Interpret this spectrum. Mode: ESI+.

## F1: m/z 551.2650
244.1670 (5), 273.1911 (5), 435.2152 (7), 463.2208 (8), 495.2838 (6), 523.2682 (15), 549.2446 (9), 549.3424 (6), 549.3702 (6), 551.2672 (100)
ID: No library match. No confident formula. It comes off at 422 s.

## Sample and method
Acquired on: maXis
Study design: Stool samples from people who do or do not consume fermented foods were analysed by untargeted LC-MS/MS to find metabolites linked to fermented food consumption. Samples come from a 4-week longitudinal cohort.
Run type: blank
Study: Danone fermentation study
